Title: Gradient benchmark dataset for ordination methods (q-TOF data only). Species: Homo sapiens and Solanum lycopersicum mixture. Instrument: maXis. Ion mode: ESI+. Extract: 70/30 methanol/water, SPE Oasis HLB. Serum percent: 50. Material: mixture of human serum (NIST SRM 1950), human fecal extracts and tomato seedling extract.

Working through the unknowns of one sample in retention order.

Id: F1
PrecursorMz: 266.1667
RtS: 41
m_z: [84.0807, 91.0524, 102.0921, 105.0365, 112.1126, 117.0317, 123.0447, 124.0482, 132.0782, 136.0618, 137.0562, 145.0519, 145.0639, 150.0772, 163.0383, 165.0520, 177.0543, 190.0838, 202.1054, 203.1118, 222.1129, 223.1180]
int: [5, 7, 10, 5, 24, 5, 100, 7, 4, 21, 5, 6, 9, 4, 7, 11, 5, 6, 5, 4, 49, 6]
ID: Fragments with one fitting formula: 112.1126 C7H14N+, 84.0807 C5H10N+.

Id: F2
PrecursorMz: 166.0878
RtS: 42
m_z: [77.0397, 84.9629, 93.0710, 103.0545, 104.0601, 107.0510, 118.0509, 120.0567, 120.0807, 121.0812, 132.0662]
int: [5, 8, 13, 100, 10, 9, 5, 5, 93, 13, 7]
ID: Tentatively Phenylalanine, NC(Cc1ccccc1)C(=O)O (C9H11NO2, [M+H]+). A better scan would help confirm this.
Structure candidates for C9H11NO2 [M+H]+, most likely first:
- Phenylalanine, NC(Cc1ccccc1)C(=O)O, p=0.61
- other, p=0.39
Annotated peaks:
- 103.0545: C8H7+ (loss of CH5NO2)
- 120.0807: C8H10N+ (loss of CH2O2)

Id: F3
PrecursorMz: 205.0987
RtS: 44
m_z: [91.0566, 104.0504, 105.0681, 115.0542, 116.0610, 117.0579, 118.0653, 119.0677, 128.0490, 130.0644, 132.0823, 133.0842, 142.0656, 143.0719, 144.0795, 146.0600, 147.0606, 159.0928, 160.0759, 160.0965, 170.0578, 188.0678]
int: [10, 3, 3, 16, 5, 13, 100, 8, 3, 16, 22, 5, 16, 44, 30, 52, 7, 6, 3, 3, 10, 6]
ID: C11H13N2O2+; most likely C11H12N2O2 as [M+H]+. No structure assigned. A better scan would help confirm this.
Structure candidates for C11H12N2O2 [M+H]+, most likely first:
- Tryptophan, NC(Cc1c[nH]c2ccccc12)C(=O)O, p=0.30
- other, p=0.70
Annotated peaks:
- 115.0542: C9H7+ (loss of C2H6N2O2)
- 117.0579: C8H7N+•
- 118.0653: C8H8N+ (loss of C3H5NO2)
- 130.0644: C9H8N+ (loss of C2H5NO2)
- 142.0656: C10H8N+ (loss of CH5NO2)
- 146.0600: C9H8NO+ (loss of C2H5NO)
- 159.0928: C10H11N2+ (loss of CH2O2)

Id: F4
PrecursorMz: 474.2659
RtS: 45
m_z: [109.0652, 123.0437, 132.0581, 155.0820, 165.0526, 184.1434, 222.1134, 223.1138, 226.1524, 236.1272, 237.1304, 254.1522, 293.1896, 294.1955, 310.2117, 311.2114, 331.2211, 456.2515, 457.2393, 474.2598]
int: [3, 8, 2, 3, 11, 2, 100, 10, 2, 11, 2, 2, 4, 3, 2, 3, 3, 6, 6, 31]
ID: [M+H]+ of C25H35N3O6, probably Di-dihydrocaffeoyl spermidine, O=C(CCc1ccc(O)c(O)c1)NCCCCNCCCNC(=O)CCc1ccc(O)c(O)c1.
Structure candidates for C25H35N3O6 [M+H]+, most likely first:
- Di-dihydrocaffeoyl spermidine, O=C(CCc1ccc(O)c(O)c1)NCCCCNCCCNC(=O)CCc1ccc(O)c(O)c1, p=0.79
- NCCCCN(CCCNC(=O)CCc1ccc(O)c(O)c1)C(=O)CCc1ccc(O)c(O)c1, p=0.06
- NCCCNCCCCN(C(=O)CCc1ccc(O)c(O)c1)C(=O)CCc1ccc(O)c(O)c1, p=0.03
- NCCCN(CCCCNC(=O)CCc1ccc(O)c(O)c1)C(=O)CCc1ccc(O)c(O)c1, p=0.03
- other, p=0.09
Annotated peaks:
- 123.0437: C7H7O2+ (piece *Cc1ccc(O)c(O)c1)
- 165.0526: C7H7N3O2+•
- 222.1134: C12H16NO3+ (piece *CCCNC(=O)CCc1ccc(O)c(O)c1)
- 236.1272: C13H18NO3+ (piece *CCCCNC(=O)CCc1ccc(O)c(O)c1)
- 293.1896: C21H25O+ (loss of C4H11N3O5)
- 456.2515: C25H34N3O5+ (loss of H2O)
- 474.2598: C25H36N3O6+ (precursor)

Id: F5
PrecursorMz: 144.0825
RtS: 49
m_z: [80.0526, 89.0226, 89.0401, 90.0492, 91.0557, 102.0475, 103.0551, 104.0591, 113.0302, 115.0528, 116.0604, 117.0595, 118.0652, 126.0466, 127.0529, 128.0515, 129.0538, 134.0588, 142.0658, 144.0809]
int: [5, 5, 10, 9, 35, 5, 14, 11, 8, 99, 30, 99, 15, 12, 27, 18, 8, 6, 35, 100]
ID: Tentative composition C10H10N+. A better scan would help confirm this.

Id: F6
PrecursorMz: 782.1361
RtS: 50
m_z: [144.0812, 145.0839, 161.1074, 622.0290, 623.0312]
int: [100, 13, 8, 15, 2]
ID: Fragments with one fitting formula: 161.1074 C10H13N2+, 144.0812 C10H10N+.

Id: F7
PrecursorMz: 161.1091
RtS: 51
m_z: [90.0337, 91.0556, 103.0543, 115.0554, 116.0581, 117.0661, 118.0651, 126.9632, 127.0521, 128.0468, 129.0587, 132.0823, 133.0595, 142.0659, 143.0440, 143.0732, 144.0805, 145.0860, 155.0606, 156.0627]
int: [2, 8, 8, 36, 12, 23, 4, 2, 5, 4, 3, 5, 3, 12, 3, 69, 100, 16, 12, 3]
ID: [M+H]+ of C10H12N2, probably Tryptamine, NCCc1c[nH]c2ccccc12.
Structure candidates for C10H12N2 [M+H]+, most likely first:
- Tryptamine, NCCc1c[nH]c2ccccc12, p=0.83
- other, p=0.17
Annotated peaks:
- 103.0543: C8H7+ (loss of C2H6N2)
- 115.0554: C9H7+ (loss of CH6N2)
- 143.0732: C10H9N+•
- 144.0805: C10H10N+ (loss of NH3)

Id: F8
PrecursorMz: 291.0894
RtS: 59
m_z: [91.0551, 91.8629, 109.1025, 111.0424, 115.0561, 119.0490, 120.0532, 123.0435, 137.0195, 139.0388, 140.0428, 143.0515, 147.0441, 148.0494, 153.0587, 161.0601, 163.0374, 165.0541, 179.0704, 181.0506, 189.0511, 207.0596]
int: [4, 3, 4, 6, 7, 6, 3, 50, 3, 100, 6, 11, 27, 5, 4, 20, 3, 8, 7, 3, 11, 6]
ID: [M+H]+ of C15H14O6, probably epicatechin, Oc1cc(O)c2c(c1)OC(c1ccc(O)c(O)c1)C(O)C2.
Structure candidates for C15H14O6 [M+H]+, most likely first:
- epicatechin, Oc1cc(O)c2c(c1)OC(c1ccc(O)c(O)c1)C(O)C2, p=0.82
- other, p=0.18
Annotated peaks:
- 91.0551: C7H7+ benzyl/tropylium
- 119.0490: C8H7O+ (loss of C7H8O5)
- 123.0435: C7H7O2+ (loss of C8H8O4)
- 139.0388: C7H7O3+ (loss of C8H8O3)
- 147.0441: C9H7O2+ (loss of C6H8O4)
- 161.0601: C10H9O2+ (loss of C5H6O4)
- 165.0541: C9H9O3+ (loss of C6H6O3)
- 179.0704: C10H11O3+ (loss of C5H4O3)

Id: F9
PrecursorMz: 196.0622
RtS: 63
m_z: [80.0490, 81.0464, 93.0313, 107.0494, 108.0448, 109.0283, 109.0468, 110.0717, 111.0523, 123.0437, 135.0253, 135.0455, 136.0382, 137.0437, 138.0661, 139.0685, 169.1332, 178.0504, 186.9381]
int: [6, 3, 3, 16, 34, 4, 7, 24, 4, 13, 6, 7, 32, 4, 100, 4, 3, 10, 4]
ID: Ion formula C9H10NO4+; adduct and structure open.

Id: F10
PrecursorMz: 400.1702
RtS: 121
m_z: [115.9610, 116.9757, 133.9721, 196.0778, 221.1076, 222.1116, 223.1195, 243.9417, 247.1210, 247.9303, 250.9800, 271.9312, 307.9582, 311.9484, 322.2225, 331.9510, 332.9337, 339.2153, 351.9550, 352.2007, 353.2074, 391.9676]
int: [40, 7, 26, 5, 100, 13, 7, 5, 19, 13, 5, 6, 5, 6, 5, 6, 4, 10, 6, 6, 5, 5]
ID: [M+H]+ of C21H25N3O3S; probably Quetiapine Sulfoxide, [O-][S+]1c2ccccc2N=C(N2CCN(CCOCCO)CC2)c2ccccc21 or a near isomer. Class: Benzothiazepines.
Structure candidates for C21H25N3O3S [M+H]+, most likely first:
- Quetiapine Sulfoxide, [O-][S+]1c2ccccc2N=C(N2CCN(CCOCCO)CC2)c2ccccc21, p=0.37
- [O-][N+]1(CCOCCO)CCN(C2=Nc3ccccc3Sc3ccccc32)CC1, p=0.07
- other, p=0.56
Annotated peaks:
- 116.9757: C2HN2O2S+
- 221.1076: C15H13N2+ (loss of C6H13NO3S)
- 247.1210: C14H17NO3+•
- 352.2007: C21H26N3O2+ (loss of OS)

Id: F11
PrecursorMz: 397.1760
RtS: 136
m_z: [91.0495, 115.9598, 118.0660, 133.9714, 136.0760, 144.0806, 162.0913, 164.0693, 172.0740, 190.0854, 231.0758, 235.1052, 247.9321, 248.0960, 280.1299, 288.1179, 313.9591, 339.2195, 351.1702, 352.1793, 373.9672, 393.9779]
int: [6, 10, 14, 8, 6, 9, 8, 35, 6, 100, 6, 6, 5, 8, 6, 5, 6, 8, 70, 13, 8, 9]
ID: Ion formula C22H25N2O5+; adduct and structure open.

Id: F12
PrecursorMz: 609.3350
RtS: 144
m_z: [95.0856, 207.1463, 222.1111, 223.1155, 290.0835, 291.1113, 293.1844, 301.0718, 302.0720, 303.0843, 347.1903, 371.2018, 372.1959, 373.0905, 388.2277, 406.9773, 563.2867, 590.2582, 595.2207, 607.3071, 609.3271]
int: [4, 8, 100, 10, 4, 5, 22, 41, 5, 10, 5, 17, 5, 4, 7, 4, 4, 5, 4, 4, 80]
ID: Tentative composition C33H45N4O7+.
Annotated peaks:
- 95.0856: C7H11+
- 207.1463: C7H19N4O3+
- 303.0843: C14H13N3O5+•
- 371.2018: C26H27O2+
- 372.1959: C25H26NO2+
- 388.2277: C26H30NO2+
- 563.2867: C31H39N4O6+ (loss of C2H6O)
- 609.3271: C33H45N4O7+ (precursor)

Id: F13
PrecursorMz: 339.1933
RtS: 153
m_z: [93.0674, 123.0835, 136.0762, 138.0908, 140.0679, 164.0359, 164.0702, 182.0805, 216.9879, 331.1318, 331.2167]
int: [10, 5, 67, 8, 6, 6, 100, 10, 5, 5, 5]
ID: Fragments with one fitting formula: 136.0762 C8H10NO+. Commonly read as 136.0762 (tyrosine immonium), though other structures fit. Formula candidates: C17H27N2O5+ (score 0.17, explains 59%).

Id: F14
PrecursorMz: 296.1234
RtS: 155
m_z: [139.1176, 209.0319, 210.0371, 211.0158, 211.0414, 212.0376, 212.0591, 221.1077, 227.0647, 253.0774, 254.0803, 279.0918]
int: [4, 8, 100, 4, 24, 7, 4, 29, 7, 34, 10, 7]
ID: [M+H]+ of C17H17N3S, probably c1ccc2c(c1)N=C(N1CCNCC1)c1ccccc1S2. A better scan would help confirm this.
Structure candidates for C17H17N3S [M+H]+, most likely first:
- c1ccc2c(c1)N=C(N1CCNCC1)c1ccccc1S2, p=0.85
- other, p=0.15
Annotated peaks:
- 210.0371: C13H8NS+ (piece *C1=Nc2ccccc2Sc2ccccc21)
- 221.1077: C15H13N2+ (loss of C2H5NS)
- 227.0647: C13H11N2S+ (loss of C4H7N)

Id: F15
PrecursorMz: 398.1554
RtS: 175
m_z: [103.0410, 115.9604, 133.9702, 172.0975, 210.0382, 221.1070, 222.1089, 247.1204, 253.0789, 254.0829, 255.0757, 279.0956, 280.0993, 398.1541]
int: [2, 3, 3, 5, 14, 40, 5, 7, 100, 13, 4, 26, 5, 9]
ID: [M+H]+ of C21H23N3O3S, probably O=C(O)COCCN1CCN(C2=Nc3ccccc3Sc3ccccc32)CC1.
Structure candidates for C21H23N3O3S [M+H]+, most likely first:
- O=C(O)COCCN1CCN(C2=Nc3ccccc3Sc3ccccc32)CC1, p=0.73
- other, p=0.27
Annotated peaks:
- 172.0975: C8H14NO3+
- 210.0382: C13H8NS+ (piece *C1=Nc2ccccc2Sc2ccccc21)
- 221.1070: C15H13N2+ (loss of C6H11NO3S)
- 253.0789: C15H13N2S+ (loss of C6H11NO3)
- 279.0956: C17H15N2S+ (loss of C4H9NO3)
- 398.1541: C21H24N3O3S+ (precursor)

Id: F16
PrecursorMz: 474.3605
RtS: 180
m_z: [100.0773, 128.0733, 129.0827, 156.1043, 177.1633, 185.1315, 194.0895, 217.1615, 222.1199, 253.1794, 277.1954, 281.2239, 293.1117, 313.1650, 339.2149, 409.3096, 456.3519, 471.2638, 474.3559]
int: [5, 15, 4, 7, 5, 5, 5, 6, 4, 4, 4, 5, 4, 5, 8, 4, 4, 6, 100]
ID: Tentative composition C29H48NO4+.

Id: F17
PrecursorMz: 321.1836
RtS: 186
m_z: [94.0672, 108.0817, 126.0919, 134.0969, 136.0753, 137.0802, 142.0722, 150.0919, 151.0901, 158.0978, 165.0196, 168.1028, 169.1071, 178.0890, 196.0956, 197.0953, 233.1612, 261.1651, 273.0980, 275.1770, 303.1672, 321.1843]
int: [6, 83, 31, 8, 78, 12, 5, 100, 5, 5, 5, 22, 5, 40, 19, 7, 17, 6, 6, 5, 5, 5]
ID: C17H25N2O4+; most likely C17H24N2O4 as [M+H]+. No structure assigned.
Annotated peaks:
- 108.0817: C7H10N+
- 126.0919: C7H12NO+ (loss of C10H13NO3)
- 134.0969: C9H12N+ (loss of C8H13NO4)
- 136.0753: C8H10NO+ (loss of C9H15NO3)
- 150.0919: C9H12NO+ (loss of C8H13NO3)
- 168.1028: C9H14NO2+ (loss of C8H11NO2)
- 275.1770: C16H23N2O2+ (loss of CH2O2)
- 321.1843: C17H25N2O4+ (precursor)

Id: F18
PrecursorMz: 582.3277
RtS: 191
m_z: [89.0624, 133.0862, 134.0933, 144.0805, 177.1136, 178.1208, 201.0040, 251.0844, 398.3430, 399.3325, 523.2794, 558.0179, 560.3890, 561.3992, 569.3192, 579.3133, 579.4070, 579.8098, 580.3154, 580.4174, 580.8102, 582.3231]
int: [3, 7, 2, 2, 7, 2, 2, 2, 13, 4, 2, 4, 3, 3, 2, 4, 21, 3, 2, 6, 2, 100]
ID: Fragments with one fitting formula: 144.0805 C10H10N+, 133.0862 C6H13O3+. Commonly read as 133.0862 (polyethylene glycol unit), though other structures fit.

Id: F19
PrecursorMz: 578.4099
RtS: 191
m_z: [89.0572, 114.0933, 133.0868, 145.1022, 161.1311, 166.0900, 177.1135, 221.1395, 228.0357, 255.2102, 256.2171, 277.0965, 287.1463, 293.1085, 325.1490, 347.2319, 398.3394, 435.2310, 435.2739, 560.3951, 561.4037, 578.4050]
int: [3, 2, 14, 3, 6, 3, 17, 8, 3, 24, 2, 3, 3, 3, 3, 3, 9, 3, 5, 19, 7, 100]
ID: C33H56NO7+; most likely C33H55NO7 as [M+H]+. No structure assigned.
Structure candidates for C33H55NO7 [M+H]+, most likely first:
- Capsicastrine, CC1CCC(C(C)C2C(O)CC3C4CC=C5CC(OC6OC(CO)C(O)C(O)C6O)CCC5(C)C4CCC32C)NC1, p=0.20
- CC1CCC2(NC1)OC1CC3C4CCC5CC(OC6OC(CO)C(O)C(O)C6O)CCC5(C)C4CCC3(C)C1C2C, p=0.15
- CC1CCC2C(C)C3CCC4C(CC5C4CC(O)C4CC(OC6OC(CO)C(O)C(O)C6O)CCC45C)C3CN2C1, p=0.12
- CC1CCC(C(C)(O)C2CC3C4CC=C5CC(OC6OC(CO)C(O)C(O)C6O)CCC5(C)C4CCC3(C)C2)NC1, p=0.05
- other, p=0.48
Annotated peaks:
- 145.1022: C11H13+
- 255.2102: C19H27+
- 435.2739: C25H39O6+ (loss of C8H17NO)
- 560.3951: C33H54NO6+ (loss of H2O)
- 561.4037: C33H55NO6+•
- 578.4050: C33H56NO7+ (precursor)

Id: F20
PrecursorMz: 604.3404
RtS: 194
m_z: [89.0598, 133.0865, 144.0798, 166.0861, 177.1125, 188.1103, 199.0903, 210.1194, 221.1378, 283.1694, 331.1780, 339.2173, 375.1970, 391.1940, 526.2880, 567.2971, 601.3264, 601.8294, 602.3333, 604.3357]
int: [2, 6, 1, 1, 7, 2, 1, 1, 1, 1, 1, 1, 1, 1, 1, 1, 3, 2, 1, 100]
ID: Losses from the precursor: C6H6 to 526.2880. Fragments with one fitting formula: 133.0865 C6H13O3+, 89.0598 C4H9O2+. Commonly read as 133.0865 (polyethylene glycol unit), 89.0598 (polyethylene glycol unit), though other structures fit.

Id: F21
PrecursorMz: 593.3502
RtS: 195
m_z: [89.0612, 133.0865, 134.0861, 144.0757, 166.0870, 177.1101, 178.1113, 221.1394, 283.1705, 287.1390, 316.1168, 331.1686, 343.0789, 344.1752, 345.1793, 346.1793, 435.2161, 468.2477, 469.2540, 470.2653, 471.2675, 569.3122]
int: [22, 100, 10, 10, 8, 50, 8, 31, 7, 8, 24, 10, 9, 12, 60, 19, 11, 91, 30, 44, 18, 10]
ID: Fragments with one fitting formula: 166.0870 C9H12NO2+, 133.0865 C6H13O3+. Commonly read as 133.0865 (polyethylene glycol unit), though other structures fit.

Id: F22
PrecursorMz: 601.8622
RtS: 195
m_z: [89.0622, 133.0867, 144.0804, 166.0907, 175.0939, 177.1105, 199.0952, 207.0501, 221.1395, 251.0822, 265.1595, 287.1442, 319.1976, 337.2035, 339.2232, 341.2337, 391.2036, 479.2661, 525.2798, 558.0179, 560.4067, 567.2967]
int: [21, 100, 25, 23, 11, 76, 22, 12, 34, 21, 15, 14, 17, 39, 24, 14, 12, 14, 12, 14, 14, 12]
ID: Fragments with one fitting formula: 144.0804 C10H10N+, 133.0867 C6H13O3+. Commonly read as 133.0867 (polyethylene glycol unit), though other structures fit.
